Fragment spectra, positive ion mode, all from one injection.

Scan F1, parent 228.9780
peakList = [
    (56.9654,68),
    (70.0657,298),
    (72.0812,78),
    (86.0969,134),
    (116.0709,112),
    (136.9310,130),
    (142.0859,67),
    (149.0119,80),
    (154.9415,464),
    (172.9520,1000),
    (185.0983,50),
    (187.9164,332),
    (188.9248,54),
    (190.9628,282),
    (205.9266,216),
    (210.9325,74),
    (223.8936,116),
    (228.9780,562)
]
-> Reads as inorganic or metal-containing ion. Estimated probability 0.80. Elutes at 0.7 min.

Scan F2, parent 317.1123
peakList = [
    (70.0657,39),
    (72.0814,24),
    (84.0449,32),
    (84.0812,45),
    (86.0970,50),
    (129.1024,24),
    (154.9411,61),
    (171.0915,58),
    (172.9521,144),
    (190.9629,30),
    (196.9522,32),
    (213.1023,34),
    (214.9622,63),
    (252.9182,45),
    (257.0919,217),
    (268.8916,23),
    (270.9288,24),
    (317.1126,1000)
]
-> Mass differences fit C2H4O2 to 257.0919. Fragments with one fitting formula: 171.0915 C11H11N2+, 86.0970 C5H12N+, 84.0812 C5H10N+, 84.0449 C4H6NO+, 72.0814 C4H10N+, 70.0657 C4H8N+. Commonly read as 86.0970 (leucine or isoleucine immonium), 84.0812 (lysine or pipecolate immonium), 70.0657 (proline immonium), though other structures fit. Elutes at 0.8 min.

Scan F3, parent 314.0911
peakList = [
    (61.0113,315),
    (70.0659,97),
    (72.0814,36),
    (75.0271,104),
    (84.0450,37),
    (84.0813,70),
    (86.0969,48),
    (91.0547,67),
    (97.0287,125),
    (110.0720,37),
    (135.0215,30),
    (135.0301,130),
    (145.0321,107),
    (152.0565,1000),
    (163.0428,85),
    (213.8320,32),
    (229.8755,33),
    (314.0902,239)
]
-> [M+H]+ of C11H15N5O4S; best candidate, uncertain: CSCC1OC(n2cnc3c(=O)[nH]c(N)nc32)C(O)C1O. Likely class: 5'-deoxyribonucleosides. Estimated probability 0.51. Elutes at 1.1 min.
Peaks: 61.0113 = C2H5S+ | 70.0659 = C4H8N+ | 75.0271 = C3H7S+ | 84.0813 = C5H10N+ | 86.0969 = C5H12N+ | 91.0547 = C7H7+ | 97.0287 = C5H5O2+ | 135.0301 = C5H3N4O+ | 145.0321 = C6H9O2S+ | 152.0565 = C5H6N5O+ | 163.0428 = C6H11O3S+ | 314.0902 = C11H16N5O4S+ precursor
Chance of each structure for C11H15N5O4S [M+H]+: CSCC1OC(n2cnc3c(=O)[nH]c(N)nc32)C(O)C1O 51% | CSCC1OC(n2c(=O)[nH]c3c(N)ncnc32)C(O)C1O 4% | something else 45%

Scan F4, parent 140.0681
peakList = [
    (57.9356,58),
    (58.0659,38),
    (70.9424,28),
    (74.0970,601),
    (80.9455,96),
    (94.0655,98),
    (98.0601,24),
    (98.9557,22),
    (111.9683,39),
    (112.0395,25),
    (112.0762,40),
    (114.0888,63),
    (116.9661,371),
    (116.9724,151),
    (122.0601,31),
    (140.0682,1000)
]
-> Reads as inorganic or metal-containing ion. A better scan would help confirm this. Estimated probability 0.78. Elutes at 1.2 min.

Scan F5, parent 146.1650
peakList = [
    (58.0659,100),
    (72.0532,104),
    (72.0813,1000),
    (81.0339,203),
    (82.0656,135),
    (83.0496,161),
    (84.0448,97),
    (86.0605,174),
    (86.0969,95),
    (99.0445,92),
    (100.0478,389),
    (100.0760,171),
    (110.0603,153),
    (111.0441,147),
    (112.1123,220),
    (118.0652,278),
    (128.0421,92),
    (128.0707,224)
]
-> Likely spermidine, NCCCCNCCCN (C7H19N3, [M+H]+). Some main peaks are unassigned, so the spectrum may be mixed. Elutes at 1.8 min.

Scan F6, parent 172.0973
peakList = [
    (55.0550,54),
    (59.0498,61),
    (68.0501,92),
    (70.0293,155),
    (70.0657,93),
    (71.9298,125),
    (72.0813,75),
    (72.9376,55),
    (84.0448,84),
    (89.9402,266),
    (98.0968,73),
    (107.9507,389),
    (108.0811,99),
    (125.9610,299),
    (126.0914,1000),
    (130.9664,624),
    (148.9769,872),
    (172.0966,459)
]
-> The ion is C8H14NO3+. Some main peaks are unassigned, so the spectrum may be mixed. Elutes at 2.1 min.

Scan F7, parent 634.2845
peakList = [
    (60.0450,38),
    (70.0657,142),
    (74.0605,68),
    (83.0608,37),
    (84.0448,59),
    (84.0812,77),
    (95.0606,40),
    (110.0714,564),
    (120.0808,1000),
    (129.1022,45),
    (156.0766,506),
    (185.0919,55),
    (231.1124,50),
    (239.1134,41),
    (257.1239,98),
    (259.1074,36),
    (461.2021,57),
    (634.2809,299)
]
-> Ion C28H40N7O10+, likely [M+H]+ of C28H39N7O10; structure open. Estimated probability 0.88. Elutes at 2.2 min.
Peaks: 70.0657 = C4H8N+ | 74.0605 = C3H8NO+ | 84.0448 = C4H6NO+ | 84.0812 = C5H10N+ | 95.0606 = C5H7N2+ | 110.0714 = C5H8N3+ | 120.0808 = C8H10N+ | 129.1022 = C6H13N2O+ | 156.0766 = C6H10N3O2+ | 185.0919 = C8H13N2O3+ | 634.2809 = C28H40N7O10+ precursor
Chance of each structure for C28H39N7O10 [M+H]+: CC(=O)NC(CO)C(=O)NC(Cc1ccccc1)C(=O)NC(C(=O)NC(C(=O)NC(Cc1cnc[nH]1)C(=O)O)C(C)O)C(C)O (in silico) 17% | something else 83%

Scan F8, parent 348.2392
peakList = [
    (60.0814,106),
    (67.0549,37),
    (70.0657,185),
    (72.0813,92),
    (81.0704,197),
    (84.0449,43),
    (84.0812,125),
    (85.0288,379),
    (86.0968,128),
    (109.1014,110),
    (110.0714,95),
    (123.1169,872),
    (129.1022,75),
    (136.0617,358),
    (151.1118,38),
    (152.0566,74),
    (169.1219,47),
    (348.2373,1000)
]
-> Tentative formulas, best first: C18H30N5O2+ (100% of fragment height). Fragments with one fitting formula: 123.1169 C9H15+, 110.0714 C5H8N3+, 109.1014 C8H13+, 86.0968 C5H12N+, 85.0288 C4H5O2+, 84.0812 C5H10N+, 81.0704 C6H9+, 72.0813 C4H10N+, 70.0657 C4H8N+, 60.0814 C3H10N+. Commonly read as 85.0288 (the acylcarnitine marker), 70.0657 (proline immonium), though other structures fit. Elutes at 2.2 min.

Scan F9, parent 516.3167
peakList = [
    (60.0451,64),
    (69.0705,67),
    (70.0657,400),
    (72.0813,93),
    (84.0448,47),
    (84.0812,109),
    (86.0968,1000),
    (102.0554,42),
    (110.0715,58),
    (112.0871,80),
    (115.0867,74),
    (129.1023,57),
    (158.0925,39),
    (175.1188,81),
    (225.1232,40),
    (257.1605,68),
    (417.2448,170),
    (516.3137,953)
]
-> Tentative formulas, best first: C27H42N5O5+ (93% of fragment height). Fragments with one fitting formula: 115.0867 C5H11N2O+, 112.0871 C5H10N3+, 110.0715 C5H8N3+, 86.0968 C5H12N+, 84.0812 C5H10N+, 72.0813 C4H10N+, 70.0657 C4H8N+, 69.0705 C5H9+, 60.0451 C2H6NO+. Commonly read as 86.0968 (leucine or isoleucine immonium), 70.0657 (proline immonium), though other structures fit. Elutes at 2.3 min.

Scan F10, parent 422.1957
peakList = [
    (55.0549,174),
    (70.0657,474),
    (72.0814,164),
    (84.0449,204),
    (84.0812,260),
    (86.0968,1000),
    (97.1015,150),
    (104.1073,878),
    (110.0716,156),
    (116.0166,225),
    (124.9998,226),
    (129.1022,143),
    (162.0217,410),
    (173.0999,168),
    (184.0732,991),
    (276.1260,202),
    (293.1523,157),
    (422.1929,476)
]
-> Fragments with one fitting formula: 104.1073 C5H14NO+, 97.1015 C7H13+, 86.0968 C5H12N+, 84.0812 C5H10N+, 84.0449 C4H6NO+, 72.0814 C4H10N+, 70.0657 C4H8N+, 55.0549 C4H7+. Commonly read as 104.1073 (choline), 84.0812 (lysine or pipecolate immonium), 84.0449 (glutamate or glutamine fragment), though other structures fit. Elutes at 2.3 min.

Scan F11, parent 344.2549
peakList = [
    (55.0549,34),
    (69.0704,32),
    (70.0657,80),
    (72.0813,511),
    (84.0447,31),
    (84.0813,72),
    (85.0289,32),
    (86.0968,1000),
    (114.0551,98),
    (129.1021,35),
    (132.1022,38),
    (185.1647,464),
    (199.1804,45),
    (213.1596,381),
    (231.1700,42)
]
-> [M+H]+ of C17H33N3O4; a weak lead is Val-Leu-Ile, CCC(C)C(NC(=O)C(CC(C)C)NC(=O)C(N)C(C)C)C(=O)O or something close to it. Likely class: Polypeptides. Estimated probability 0.51. Elutes at 2.3 min.
Peaks: 70.0657 = C4H8N+ | 72.0813 = C4H10N+ | 84.0813 = C5H10N+ | 86.0968 = C5H12N+ | 114.0551 = C5H8NO2+ | 185.1647 = C10H21N2O+ | 199.1804 = C11H23N2O+ | 213.1596 = C11H21N2O2+ | 231.1700 = C11H23N2O3+
Chance of each structure for C17H33N3O4 [M+H]+: Val-Ile-Ile, CCC(C)C(NC(=O)C(NC(=O)C(N)C(C)C)C(C)CC)C(=O)O 6% | Val-Ile-Leu, CCC(C)C(NC(=O)C(N)C(C)C)C(=O)NC(CC(C)C)C(=O)O 4% | Val-Leu-Ile, CCC(C)C(NC(=O)C(CC(C)C)NC(=O)C(N)C(C)C)C(=O)O 3% | something else 87%

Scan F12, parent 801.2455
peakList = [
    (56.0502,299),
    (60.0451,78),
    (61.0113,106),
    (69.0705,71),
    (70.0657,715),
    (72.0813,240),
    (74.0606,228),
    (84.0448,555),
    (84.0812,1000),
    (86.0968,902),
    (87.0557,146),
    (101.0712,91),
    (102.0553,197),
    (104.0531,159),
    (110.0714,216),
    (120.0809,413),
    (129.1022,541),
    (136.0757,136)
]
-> Fragments with one fitting formula: 120.0809 C8H10N+, 110.0714 C5H8N3+, 102.0553 C4H8NO2+, 101.0712 C4H9N2O+, 87.0557 C3H7N2O+, 86.0968 C5H12N+, 84.0812 C5H10N+, 84.0448 C4H6NO+, 74.0606 C3H8NO+, 72.0813 C4H10N+, 70.0657 C4H8N+, 69.0705 C5H9+, 60.0451 C2H6NO+, 56.0502 C3H6N+. Commonly read as 120.0809 (phenylalanine immonium), 110.0714 (histidine immonium), 86.0968 (leucine or isoleucine immonium), though other structures fit. Elutes at 2.4 min.

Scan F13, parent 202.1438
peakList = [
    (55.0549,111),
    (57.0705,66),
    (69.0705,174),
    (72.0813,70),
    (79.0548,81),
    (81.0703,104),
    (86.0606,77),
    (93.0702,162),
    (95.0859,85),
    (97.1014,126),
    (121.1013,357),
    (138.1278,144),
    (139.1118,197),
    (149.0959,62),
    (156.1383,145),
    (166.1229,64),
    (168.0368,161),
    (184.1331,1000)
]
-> [M+H]+ of C10H19NO3; best candidate, uncertain: 10-amino-10-oxodecanoic acid, NC(=O)CCCCCCCCC(=O)O. Estimated probability 0.59. Elutes at 2.4 min.
Peaks: 55.0549 = C4H7+ | 57.0705 = C4H9+ | 69.0705 = C5H9+ | 72.0813 = C4H10N+ | 79.0548 = C6H7+ | 81.0703 = C6H9+ | 86.0606 = C4H8NO+ | 93.0702 = C7H9+ | 95.0859 = C7H11+ | 97.1014 = C7H13+ | 121.1013 = C9H13+ (loss of CH7NO3) | 138.1278 = C9H16N+ (loss of CH2O2 + H2O) | 139.1118 = C9H15O+ (loss of CH5NO2) | 149.0959 = C10H13O+ (loss of 2 H2O + NH3) | 156.1383 = C9H18NO+ (loss of CH2O2) | 166.1229 = C10H16NO+ (loss of 2 H2O) | 184.1331 = C10H18NO2+ (loss of H2O)
Chance of each structure for C10H19NO3 [M+H]+: 10-amino-10-oxodecanoic acid, NC(=O)CCCCCCCCC(=O)O 59% | 8-amino-3,6-dimethyl-8-oxooctanoic acid, CC(CCC(C)CC(=O)O)CC(N)=O 8% | something else 33%

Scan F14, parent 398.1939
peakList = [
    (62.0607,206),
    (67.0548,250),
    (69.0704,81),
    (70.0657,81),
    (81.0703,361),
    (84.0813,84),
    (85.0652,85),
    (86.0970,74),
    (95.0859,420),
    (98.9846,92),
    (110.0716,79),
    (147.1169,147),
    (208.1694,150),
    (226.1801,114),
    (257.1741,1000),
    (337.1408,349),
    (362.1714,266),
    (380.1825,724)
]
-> Tentative formulas, best first: C16H33NO8P+ (91% of fragment height). Fragments with one fitting formula: 147.1169 C11H15+, 95.0859 C7H11+, 86.0970 C5H12N+, 85.0652 C5H9O+, 84.0813 C5H10N+, 81.0703 C6H9+, 70.0657 C4H8N+, 69.0704 C5H9+, 67.0548 C5H7+, 62.0607 C2H8NO+. Elutes at 2.4 min.

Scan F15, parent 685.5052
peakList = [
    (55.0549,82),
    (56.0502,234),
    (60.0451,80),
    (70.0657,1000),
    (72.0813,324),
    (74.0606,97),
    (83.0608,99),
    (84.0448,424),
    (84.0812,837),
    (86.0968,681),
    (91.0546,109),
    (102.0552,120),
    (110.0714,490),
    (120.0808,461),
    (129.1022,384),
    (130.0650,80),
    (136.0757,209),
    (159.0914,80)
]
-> Fragments with one fitting formula: 159.0914 C10H11N2+, 130.0650 C9H8N+, 120.0808 C8H10N+, 110.0714 C5H8N3+, 102.0552 C4H8NO2+, 91.0546 C7H7+, 86.0968 C5H12N+, 84.0812 C5H10N+, 84.0448 C4H6NO+, 83.0608 C4H7N2+, 74.0606 C3H8NO+, 72.0813 C4H10N+, 70.0657 C4H8N+, 60.0451 C2H6NO+, 56.0502 C3H6N+, 55.0549 C4H7+. Commonly read as 120.0808 (phenylalanine immonium), 110.0714 (histidine immonium), 86.0968 (leucine or isoleucine immonium), though other structures fit. Elutes at 2.4 min.

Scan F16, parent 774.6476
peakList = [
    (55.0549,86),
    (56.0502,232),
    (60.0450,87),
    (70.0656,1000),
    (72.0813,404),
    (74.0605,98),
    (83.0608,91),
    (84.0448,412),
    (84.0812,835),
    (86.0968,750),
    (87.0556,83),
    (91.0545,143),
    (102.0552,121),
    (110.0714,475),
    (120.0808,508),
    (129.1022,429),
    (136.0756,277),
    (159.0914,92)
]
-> Fragments with one fitting formula: 159.0914 C10H11N2+, 120.0808 C8H10N+, 110.0714 C5H8N3+, 102.0552 C4H8NO2+, 91.0545 C7H7+, 87.0556 C3H7N2O+, 86.0968 C5H12N+, 84.0812 C5H10N+, 84.0448 C4H6NO+, 83.0608 C4H7N2+, 74.0605 C3H8NO+, 72.0813 C4H10N+, 70.0656 C4H8N+, 60.0450 C2H6NO+, 56.0502 C3H6N+, 55.0549 C4H7+. Commonly read as 120.0808 (phenylalanine immonium), 110.0714 (histidine immonium), 86.0968 (leucine or isoleucine immonium), though other structures fit. Elutes at 2.4 min.

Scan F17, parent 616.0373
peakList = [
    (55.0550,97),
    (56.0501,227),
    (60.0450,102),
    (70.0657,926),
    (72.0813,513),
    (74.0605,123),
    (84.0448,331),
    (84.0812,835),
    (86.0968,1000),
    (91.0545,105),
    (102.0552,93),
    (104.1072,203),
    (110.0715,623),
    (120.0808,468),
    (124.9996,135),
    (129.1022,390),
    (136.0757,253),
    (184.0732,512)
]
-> Fragments with one fitting formula: 120.0808 C8H10N+, 110.0715 C5H8N3+, 104.1072 C5H14NO+, 102.0552 C4H8NO2+, 91.0545 C7H7+, 86.0968 C5H12N+, 84.0812 C5H10N+, 84.0448 C4H6NO+, 74.0605 C3H8NO+, 72.0813 C4H10N+, 70.0657 C4H8N+, 60.0450 C2H6NO+, 56.0501 C3H6N+, 55.0550 C4H7+. Commonly read as 120.0808 (phenylalanine immonium), 110.0715 (histidine immonium), 104.1072 (choline), though other structures fit. Elutes at 2.4 min.

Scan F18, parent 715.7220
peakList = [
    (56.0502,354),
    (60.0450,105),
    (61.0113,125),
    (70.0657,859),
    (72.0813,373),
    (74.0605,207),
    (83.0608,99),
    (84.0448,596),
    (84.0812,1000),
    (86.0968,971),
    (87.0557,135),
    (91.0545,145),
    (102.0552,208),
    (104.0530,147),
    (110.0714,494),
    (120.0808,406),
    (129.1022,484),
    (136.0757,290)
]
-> Fragments with one fitting formula: 120.0808 C8H10N+, 110.0714 C5H8N3+, 102.0552 C4H8NO2+, 91.0545 C7H7+, 87.0557 C3H7N2O+, 86.0968 C5H12N+, 84.0812 C5H10N+, 84.0448 C4H6NO+, 83.0608 C4H7N2+, 74.0605 C3H8NO+, 72.0813 C4H10N+, 70.0657 C4H8N+, 60.0450 C2H6NO+, 56.0502 C3H6N+. Commonly read as 120.0808 (phenylalanine immonium), 110.0714 (histidine immonium), 86.0968 (leucine or isoleucine immonium), though other structures fit. Elutes at 2.5 min.

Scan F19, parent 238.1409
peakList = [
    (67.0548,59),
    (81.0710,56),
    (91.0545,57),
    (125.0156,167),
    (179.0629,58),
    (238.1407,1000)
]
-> The ion is C11H21NNaO3+. Another ion of the same compound would help confirm this. Elutes at 2.5 min.

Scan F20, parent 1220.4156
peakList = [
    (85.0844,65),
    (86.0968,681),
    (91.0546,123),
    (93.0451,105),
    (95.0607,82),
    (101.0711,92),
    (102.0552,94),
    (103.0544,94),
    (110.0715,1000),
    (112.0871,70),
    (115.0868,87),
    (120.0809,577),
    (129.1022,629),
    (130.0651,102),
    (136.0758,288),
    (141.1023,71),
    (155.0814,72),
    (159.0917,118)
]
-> Fragments with one fitting formula: 159.0917 C10H11N2+, 130.0651 C9H8N+, 120.0809 C8H10N+, 115.0868 C5H11N2O+, 112.0871 C5H10N3+, 110.0715 C5H8N3+, 103.0544 C8H7+, 102.0552 C4H8NO2+, 101.0711 C4H9N2O+, 95.0607 C5H7N2+, 93.0451 C5H5N2+, 91.0546 C7H7+, 86.0968 C5H12N+. Commonly read as 120.0809 (phenylalanine immonium), 110.0715 (histidine immonium), 86.0968 (leucine or isoleucine immonium), though other structures fit. Elutes at 2.5 min.

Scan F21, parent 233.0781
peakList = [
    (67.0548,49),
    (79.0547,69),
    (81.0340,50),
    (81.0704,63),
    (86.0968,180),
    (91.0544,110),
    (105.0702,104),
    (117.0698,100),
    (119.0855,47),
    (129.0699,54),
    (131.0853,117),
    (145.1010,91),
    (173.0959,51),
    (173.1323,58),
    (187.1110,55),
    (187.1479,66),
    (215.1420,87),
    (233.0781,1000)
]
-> Fragments with one fitting formula: 131.0853 C10H11+, 119.0855 C9H11+, 117.0698 C9H9+, 105.0702 C8H9+, 91.0544 C7H7+, 81.0704 C6H9+, 81.0340 C5H5O+, 79.0547 C6H7+, 67.0548 C5H7+. Commonly read as 91.0544 (benzyl or tropylium), though other structures fit. Elutes at 2.5 min.

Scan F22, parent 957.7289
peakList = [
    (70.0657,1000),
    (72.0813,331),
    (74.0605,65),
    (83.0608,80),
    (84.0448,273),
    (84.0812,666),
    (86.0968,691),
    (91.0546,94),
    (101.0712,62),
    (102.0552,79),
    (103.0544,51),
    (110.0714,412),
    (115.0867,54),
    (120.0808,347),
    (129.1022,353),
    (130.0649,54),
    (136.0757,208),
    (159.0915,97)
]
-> Fragments with one fitting formula: 159.0915 C10H11N2+, 130.0649 C9H8N+, 120.0808 C8H10N+, 115.0867 C5H11N2O+, 110.0714 C5H8N3+, 103.0544 C8H7+, 102.0552 C4H8NO2+, 101.0712 C4H9N2O+, 91.0546 C7H7+, 86.0968 C5H12N+, 84.0812 C5H10N+, 84.0448 C4H6NO+, 83.0608 C4H7N2+, 74.0605 C3H8NO+, 72.0813 C4H10N+, 70.0657 C4H8N+. Commonly read as 120.0808 (phenylalanine immonium), 110.0714 (histidine immonium), 86.0968 (leucine or isoleucine immonium), though other structures fit. Elutes at 2.5 min.

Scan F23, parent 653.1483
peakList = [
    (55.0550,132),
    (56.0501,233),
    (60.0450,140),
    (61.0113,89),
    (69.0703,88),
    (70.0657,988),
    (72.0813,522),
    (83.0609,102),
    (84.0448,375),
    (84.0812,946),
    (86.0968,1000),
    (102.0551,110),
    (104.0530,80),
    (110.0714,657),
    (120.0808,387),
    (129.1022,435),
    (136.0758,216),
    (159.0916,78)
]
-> Fragments with one fitting formula: 159.0916 C10H11N2+, 120.0808 C8H10N+, 110.0714 C5H8N3+, 102.0551 C4H8NO2+, 86.0968 C5H12N+, 84.0812 C5H10N+, 84.0448 C4H6NO+, 83.0609 C4H7N2+, 72.0813 C4H10N+, 70.0657 C4H8N+, 69.0703 C5H9+, 60.0450 C2H6NO+, 56.0501 C3H6N+, 55.0550 C4H7+. Commonly read as 120.0808 (phenylalanine immonium), 110.0714 (histidine immonium), 84.0812 (lysine or pipecolate immonium), though other structures fit. Elutes at 2.5 min.

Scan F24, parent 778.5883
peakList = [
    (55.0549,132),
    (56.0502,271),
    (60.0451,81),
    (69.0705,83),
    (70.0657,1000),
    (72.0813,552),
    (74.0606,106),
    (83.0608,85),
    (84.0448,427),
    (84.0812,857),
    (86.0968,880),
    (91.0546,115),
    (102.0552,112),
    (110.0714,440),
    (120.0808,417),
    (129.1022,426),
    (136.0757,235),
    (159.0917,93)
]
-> Fragments with one fitting formula: 159.0917 C10H11N2+, 120.0808 C8H10N+, 110.0714 C5H8N3+, 102.0552 C4H8NO2+, 91.0546 C7H7+, 86.0968 C5H12N+, 84.0812 C5H10N+, 84.0448 C4H6NO+, 83.0608 C4H7N2+, 74.0606 C3H8NO+, 72.0813 C4H10N+, 70.0657 C4H8N+, 69.0705 C5H9+, 60.0451 C2H6NO+, 56.0502 C3H6N+, 55.0549 C4H7+. Commonly read as 120.0808 (phenylalanine immonium), 110.0714 (histidine immonium), 86.0968 (leucine or isoleucine immonium), though other structures fit. Elutes at 2.5 min.

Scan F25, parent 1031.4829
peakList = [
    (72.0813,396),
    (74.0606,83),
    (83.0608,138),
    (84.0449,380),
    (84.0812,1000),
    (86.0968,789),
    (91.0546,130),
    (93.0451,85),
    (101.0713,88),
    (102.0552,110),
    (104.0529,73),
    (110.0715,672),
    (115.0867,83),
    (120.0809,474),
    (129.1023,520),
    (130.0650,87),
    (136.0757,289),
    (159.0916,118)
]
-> Fragments with one fitting formula: 159.0916 C10H11N2+, 130.0650 C9H8N+, 120.0809 C8H10N+, 115.0867 C5H11N2O+, 110.0715 C5H8N3+, 102.0552 C4H8NO2+, 101.0713 C4H9N2O+, 93.0451 C5H5N2+, 91.0546 C7H7+, 86.0968 C5H12N+, 84.0812 C5H10N+, 84.0449 C4H6NO+, 83.0608 C4H7N2+, 74.0606 C3H8NO+, 72.0813 C4H10N+. Commonly read as 120.0809 (phenylalanine immonium), 110.0715 (histidine immonium), 86.0968 (leucine or isoleucine immonium), though other structures fit. Elutes at 2.5 min.

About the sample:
Sample origin: Golden Syrian hamster
Instrument: Q Exactive Plus
Preparation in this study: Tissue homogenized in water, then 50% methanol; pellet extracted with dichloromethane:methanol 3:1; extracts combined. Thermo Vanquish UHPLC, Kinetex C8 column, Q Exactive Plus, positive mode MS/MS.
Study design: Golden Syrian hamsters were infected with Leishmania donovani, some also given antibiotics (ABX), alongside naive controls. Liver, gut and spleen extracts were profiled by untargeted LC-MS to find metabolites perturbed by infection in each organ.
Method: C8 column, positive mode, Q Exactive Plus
Health: infected with Leishmania donovani
Material: liver
Treatment: no antibiotics
Project: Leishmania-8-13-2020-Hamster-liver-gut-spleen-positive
